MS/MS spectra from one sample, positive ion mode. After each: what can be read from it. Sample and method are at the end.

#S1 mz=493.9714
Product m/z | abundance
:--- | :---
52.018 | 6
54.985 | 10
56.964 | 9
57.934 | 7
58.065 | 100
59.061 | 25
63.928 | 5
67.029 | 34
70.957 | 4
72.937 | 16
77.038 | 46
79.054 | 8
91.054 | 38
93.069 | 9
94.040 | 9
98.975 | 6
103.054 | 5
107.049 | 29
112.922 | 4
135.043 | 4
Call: By mass alone: 107.049 C7H7O+, 94.040 C4H4N3+, 91.054 C7H7+, 77.038 C6H5+, 58.065 C3H8N+. Possible markers: 91.054 (benzyl or tropylium). RT 0.5 min.

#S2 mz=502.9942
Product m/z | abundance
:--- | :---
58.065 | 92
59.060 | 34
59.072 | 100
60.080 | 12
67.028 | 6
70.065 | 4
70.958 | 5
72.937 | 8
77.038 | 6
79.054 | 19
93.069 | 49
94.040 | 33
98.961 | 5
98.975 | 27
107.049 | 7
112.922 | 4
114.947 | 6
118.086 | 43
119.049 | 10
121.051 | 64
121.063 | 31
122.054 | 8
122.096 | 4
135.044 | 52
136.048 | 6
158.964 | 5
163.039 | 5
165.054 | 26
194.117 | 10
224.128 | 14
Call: By mass alone: 121.051 C5H5N4+, 94.040 C4H4N3+, 93.069 C7H9+, 59.060 C2H7N2+, 58.065 C3H8N+. RT 0.2 min.

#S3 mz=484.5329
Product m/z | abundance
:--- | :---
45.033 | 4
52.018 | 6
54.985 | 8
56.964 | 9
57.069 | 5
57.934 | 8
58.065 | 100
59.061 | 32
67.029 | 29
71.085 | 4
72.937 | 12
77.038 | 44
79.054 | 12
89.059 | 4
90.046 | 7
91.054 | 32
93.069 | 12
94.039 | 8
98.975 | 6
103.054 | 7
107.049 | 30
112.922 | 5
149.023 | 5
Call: By mass alone: 107.049 C7H7O+, 91.054 C7H7+, 77.038 C6H5+, 59.061 C2H7N2+, 58.065 C3H8N+. Possible markers: 91.054 (benzyl or tropylium). RT 0.6 min.

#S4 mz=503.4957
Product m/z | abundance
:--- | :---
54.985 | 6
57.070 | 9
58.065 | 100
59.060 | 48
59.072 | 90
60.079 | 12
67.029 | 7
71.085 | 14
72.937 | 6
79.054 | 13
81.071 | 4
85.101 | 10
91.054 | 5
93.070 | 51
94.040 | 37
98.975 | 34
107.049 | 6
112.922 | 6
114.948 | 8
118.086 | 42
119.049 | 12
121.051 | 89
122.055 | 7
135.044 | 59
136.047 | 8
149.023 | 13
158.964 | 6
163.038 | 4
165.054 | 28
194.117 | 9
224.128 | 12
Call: By mass alone: 121.051 C5H5N4+, 118.086 C5H12NO2+, 93.070 C7H9+, 59.060 C2H7N2+, 58.065 C3H8N+. RT 0.6 min.

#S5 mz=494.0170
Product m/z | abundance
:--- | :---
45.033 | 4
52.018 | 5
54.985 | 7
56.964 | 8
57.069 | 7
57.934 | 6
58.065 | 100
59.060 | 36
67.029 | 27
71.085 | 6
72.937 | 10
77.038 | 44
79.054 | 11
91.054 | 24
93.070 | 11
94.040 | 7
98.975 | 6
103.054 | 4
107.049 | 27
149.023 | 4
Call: By mass alone: 107.049 C7H7O+, 91.054 C7H7+, 77.038 C6H5+, 59.060 C2H7N2+, 58.065 C3H8N+. Possible markers: 91.054 (benzyl or tropylium). RT 0.6 min.

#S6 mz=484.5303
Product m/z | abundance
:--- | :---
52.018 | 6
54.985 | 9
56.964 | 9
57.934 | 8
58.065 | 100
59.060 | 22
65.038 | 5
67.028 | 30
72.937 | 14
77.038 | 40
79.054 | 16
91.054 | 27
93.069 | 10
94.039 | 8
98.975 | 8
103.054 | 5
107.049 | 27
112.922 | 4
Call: By mass alone: 107.049 C7H7O+, 91.054 C7H7+, 77.038 C6H5+, 59.060 C2H7N2+, 58.065 C3H8N+. Possible markers: 91.054 (benzyl or tropylium). RT 0.1 min.

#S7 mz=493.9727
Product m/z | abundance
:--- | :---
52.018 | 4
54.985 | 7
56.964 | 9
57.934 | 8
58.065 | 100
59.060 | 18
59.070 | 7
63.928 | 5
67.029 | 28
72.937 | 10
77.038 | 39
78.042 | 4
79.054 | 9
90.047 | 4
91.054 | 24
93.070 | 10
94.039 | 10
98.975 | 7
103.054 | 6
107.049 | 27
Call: By mass alone: 107.049 C7H7O+, 91.054 C7H7+, 77.038 C6H5+, 59.060 C2H7N2+, 58.065 C3H8N+. Possible markers: 91.054 (benzyl or tropylium). RT 0.1 min.

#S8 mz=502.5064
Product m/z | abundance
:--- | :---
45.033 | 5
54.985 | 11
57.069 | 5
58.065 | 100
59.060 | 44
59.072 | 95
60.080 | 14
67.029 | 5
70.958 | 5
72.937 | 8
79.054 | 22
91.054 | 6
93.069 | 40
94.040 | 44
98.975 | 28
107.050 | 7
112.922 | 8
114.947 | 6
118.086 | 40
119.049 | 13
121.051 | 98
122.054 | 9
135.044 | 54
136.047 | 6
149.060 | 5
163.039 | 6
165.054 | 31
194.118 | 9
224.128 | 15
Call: By mass alone: 121.051 C5H5N4+, 118.086 C5H12NO2+, 94.040 C4H4N3+, 59.060 C2H7N2+, 58.065 C3H8N+. RT 0.6 min.

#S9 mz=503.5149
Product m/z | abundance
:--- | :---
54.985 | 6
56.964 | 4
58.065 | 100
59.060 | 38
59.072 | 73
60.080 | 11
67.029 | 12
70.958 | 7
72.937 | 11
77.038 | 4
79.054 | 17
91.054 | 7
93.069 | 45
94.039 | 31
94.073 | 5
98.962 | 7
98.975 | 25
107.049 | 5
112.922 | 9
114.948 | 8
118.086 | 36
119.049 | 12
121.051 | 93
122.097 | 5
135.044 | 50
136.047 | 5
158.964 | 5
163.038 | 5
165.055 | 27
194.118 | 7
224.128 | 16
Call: By mass alone: 121.051 C5H5N4+, 118.086 C5H12NO2+, 79.054 C6H7+, 59.060 C2H7N2+, 58.065 C3H8N+. RT 0.1 min.

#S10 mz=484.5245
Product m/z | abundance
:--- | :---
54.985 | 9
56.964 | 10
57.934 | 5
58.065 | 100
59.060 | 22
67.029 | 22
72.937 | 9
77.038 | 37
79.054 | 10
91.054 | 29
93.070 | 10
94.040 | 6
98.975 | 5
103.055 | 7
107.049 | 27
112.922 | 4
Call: By mass alone: 107.049 C7H7O+, 91.054 C7H7+, 77.038 C6H5+, 59.060 C2H7N2+, 58.065 C3H8N+. Possible markers: 91.054 (benzyl or tropylium). RT 0.4 min.

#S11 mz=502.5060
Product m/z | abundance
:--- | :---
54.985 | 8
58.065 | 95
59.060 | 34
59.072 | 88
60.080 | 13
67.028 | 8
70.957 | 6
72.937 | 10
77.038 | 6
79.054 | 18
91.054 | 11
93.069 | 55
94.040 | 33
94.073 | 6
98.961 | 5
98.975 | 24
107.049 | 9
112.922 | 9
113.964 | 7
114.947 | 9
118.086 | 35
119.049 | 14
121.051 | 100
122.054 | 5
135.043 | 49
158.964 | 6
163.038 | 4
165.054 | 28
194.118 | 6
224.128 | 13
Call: By mass alone: 121.051 C5H5N4+, 118.086 C5H12NO2+, 93.069 C7H9+, 59.060 C2H7N2+, 58.065 C3H8N+. RT 0.2 min.

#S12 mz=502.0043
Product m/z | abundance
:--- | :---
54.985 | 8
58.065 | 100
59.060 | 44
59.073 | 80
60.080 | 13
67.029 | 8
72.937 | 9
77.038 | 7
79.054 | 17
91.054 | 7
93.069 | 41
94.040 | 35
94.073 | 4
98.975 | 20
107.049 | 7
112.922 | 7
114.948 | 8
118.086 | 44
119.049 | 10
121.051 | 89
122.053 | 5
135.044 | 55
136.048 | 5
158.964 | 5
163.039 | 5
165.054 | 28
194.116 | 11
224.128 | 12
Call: By mass alone: 118.086 C5H12NO2+, 94.040 C4H4N3+, 91.054 C7H7+, 59.060 C2H7N2+, 58.065 C3H8N+. RT 0.5 min.

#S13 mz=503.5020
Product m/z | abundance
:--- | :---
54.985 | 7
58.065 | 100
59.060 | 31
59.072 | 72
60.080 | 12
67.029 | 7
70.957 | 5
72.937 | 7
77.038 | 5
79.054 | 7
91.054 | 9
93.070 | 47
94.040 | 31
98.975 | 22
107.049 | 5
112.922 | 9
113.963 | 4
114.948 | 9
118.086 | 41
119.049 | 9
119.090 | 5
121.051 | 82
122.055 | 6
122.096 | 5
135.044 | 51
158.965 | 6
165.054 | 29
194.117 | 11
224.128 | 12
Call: By mass alone: 121.051 C5H5N4+, 118.086 C5H12NO2+, 93.070 C7H9+, 59.060 C2H7N2+, 58.065 C3H8N+. RT 0.3 min.

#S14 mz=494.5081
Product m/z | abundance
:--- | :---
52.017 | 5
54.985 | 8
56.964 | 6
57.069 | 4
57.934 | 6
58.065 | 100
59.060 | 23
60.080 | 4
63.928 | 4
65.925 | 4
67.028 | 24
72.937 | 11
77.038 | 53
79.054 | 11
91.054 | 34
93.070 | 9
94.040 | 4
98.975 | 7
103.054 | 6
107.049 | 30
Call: By mass alone: 107.049 C7H7O+, 91.054 C7H7+, 77.038 C6H5+, 59.060 C2H7N2+, 58.065 C3H8N+. Possible markers: 91.054 (benzyl or tropylium). RT 0.1 min.

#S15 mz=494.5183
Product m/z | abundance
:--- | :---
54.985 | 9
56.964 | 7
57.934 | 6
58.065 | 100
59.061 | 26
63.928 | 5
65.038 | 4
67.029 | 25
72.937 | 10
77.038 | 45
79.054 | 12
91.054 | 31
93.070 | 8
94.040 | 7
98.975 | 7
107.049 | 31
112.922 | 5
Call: By mass alone: 107.049 C7H7O+, 91.054 C7H7+, 77.038 C6H5+, 59.061 C2H7N2+, 58.065 C3H8N+. Possible markers: 91.054 (benzyl or tropylium). RT 0.5 min.

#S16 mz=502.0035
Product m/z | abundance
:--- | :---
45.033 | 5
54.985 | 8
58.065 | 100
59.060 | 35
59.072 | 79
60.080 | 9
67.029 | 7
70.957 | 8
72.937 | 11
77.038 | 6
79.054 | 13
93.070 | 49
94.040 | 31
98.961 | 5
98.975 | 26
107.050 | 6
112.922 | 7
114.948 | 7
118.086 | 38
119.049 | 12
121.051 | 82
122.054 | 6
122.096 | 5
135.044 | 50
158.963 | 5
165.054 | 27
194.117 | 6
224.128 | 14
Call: By mass alone: 121.051 C5H5N4+, 118.086 C5H12NO2+, 93.070 C7H9+, 59.060 C2H7N2+, 58.065 C3H8N+. RT 0.1 min.

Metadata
Study organism: Water
Material: river water passive sampler extract
Method: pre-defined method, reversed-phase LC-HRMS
